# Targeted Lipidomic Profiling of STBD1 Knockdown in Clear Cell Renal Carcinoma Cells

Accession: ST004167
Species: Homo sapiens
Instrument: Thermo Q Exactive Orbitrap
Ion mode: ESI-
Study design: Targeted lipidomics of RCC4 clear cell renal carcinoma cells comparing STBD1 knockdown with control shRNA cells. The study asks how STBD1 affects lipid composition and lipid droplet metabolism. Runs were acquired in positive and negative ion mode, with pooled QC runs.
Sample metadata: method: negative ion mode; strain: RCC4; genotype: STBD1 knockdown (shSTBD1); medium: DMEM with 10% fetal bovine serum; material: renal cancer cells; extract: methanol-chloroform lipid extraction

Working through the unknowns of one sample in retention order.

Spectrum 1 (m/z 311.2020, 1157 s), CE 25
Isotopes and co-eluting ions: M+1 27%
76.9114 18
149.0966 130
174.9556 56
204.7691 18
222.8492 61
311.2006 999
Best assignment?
Ion C21H27O2-, likely [M-H]- of C21H28O2; structure open.

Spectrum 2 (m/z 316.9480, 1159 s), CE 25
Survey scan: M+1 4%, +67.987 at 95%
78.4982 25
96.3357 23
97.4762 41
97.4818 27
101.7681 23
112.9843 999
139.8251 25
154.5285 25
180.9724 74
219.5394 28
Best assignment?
Reads as salt cluster ion (C5HO6F6Na2-). A better scan would help confirm this.

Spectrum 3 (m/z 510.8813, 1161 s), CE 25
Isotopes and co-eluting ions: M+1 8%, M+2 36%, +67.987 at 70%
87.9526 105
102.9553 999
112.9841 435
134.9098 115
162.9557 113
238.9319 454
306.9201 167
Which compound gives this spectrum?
Likely inorganic or metal-containing ion.

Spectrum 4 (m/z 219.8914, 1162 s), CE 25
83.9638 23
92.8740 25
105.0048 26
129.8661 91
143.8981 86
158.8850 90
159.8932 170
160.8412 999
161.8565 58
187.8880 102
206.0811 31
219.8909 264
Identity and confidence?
Likely inorganic or metal-containing ion.

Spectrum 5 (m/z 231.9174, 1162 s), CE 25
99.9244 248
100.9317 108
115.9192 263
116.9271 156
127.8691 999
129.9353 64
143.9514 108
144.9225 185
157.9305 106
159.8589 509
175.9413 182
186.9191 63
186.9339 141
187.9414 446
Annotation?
Likely inorganic or metal-containing ion. The spectrum may be mixed.

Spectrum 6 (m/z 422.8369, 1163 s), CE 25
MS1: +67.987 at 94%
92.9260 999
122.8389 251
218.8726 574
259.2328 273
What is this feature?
Likely inorganic or metal-containing ion.

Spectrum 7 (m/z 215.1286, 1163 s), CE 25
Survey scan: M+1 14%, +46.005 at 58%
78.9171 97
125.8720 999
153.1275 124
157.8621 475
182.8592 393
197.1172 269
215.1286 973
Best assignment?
Mass differences fit H2O to 197.1172. Best ion formula, uncertain: C11H19O4-. A better scan would help confirm this.

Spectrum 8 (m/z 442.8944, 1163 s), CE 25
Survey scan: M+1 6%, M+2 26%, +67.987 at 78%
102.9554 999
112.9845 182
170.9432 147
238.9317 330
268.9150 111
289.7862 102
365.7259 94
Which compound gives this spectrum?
Likely inorganic or metal-containing ion.

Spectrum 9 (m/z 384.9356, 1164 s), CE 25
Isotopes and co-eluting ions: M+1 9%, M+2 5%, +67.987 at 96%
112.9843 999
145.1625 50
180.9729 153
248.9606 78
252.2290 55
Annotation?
Reads as salt cluster ion (C6O6F9Na2-).

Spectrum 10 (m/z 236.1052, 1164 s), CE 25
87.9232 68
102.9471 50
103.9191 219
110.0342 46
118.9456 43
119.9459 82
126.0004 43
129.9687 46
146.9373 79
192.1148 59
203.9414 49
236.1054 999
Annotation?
Likely inorganic or metal-containing ion. The spectrum may be mixed.

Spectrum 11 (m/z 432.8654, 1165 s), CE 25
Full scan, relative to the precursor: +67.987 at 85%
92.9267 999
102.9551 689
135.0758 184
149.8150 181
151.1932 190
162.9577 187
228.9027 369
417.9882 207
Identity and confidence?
Likely inorganic or metal-containing ion. A better scan would help confirm this.

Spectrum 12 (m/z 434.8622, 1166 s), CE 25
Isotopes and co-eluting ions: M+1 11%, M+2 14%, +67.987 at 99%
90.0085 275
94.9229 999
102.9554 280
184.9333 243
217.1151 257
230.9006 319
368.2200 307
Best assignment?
Likely inorganic or metal-containing ion. A better scan would help confirm this.

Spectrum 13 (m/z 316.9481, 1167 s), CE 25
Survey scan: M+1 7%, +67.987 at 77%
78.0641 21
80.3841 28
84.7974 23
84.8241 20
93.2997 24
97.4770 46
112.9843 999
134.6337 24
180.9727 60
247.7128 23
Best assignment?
Reads as salt cluster ion (C5HO6F6Na2-). A better scan would help confirm this.

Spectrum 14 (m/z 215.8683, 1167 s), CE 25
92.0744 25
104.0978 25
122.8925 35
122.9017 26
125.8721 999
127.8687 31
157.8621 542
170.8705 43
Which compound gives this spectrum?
Likely inorganic or metal-containing ion.

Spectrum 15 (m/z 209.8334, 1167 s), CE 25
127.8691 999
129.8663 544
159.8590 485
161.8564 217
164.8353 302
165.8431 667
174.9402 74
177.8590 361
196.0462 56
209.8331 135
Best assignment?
Likely inorganic or metal-containing ion.

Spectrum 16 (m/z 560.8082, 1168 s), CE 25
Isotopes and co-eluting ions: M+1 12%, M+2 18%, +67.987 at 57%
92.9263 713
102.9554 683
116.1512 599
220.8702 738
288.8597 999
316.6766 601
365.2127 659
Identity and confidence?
Likely inorganic or metal-containing ion.

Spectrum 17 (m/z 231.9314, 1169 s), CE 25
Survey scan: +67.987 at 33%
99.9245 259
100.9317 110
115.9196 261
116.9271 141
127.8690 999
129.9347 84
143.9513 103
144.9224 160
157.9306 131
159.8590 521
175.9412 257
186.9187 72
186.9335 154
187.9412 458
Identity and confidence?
Likely inorganic or metal-containing ion.

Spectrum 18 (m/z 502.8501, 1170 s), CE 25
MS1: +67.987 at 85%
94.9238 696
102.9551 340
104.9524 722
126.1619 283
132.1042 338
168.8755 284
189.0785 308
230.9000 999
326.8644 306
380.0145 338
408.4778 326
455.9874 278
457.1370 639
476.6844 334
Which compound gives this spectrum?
Likely inorganic or metal-containing ion.

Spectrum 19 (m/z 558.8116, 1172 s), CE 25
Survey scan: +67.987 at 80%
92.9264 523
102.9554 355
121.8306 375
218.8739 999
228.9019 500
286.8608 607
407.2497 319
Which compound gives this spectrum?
Likely inorganic or metal-containing ion.

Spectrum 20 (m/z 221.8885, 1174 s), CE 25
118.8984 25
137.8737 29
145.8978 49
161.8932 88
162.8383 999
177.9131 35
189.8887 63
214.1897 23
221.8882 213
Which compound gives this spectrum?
Likely inorganic or metal-containing ion.

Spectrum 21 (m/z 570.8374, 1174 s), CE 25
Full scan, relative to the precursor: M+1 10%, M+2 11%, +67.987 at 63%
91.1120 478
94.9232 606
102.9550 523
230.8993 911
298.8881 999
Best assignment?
Likely inorganic or metal-containing ion.

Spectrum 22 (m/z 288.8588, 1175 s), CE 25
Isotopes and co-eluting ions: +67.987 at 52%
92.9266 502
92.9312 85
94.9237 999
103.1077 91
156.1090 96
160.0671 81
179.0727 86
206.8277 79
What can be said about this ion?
Likely inorganic or metal-containing ion. A better scan would help confirm this.

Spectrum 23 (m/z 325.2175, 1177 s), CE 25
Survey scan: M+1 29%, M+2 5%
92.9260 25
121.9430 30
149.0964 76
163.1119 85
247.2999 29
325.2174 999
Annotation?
Ion C22H29O2-, likely [M-H]- of C22H30O2; structure open. A better scan would help confirm this.
Possible structures for C22H30O2 [M-H]- (probability): CC(C)(C)c1cccc(CCc2cccc(C(C)(C)C)c2O)c1O (6%); CC(C)(C)c1ccc(O)c(CCc2cc(C(C)(C)C)ccc2O)c1 (5%); Cc1cc(Cc2cc(C)cc(C(C)(C)C)c2O)c(O)c(C(C)C)c1 (3%); none of these (86%)

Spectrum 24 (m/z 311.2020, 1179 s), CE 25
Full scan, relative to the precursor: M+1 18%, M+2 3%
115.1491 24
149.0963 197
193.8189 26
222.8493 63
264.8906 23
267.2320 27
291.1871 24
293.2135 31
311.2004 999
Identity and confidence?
Best ion formula, uncertain: C21H27O2-.

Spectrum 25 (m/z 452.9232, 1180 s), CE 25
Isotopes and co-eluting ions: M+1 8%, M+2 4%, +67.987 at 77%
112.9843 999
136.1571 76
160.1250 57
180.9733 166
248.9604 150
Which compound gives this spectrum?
Likely inorganic or metal-containing ion.

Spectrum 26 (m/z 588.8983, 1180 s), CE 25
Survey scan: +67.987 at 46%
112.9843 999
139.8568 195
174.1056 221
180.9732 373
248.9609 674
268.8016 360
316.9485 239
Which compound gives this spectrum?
Likely inorganic or metal-containing ion.

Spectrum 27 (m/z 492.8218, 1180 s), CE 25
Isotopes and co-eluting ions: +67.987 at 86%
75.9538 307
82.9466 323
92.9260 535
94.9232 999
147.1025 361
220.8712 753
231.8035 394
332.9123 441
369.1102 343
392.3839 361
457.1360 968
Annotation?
Likely inorganic or metal-containing ion.

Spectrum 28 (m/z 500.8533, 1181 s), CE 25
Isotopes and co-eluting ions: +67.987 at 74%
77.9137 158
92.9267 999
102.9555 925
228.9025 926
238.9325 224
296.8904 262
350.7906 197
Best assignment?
Likely inorganic or metal-containing ion.

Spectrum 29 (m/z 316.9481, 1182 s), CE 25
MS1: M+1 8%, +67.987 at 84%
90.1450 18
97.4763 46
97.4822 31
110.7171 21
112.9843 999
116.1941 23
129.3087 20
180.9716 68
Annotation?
Reads as salt cluster ion (C5HO6F6Na2-).
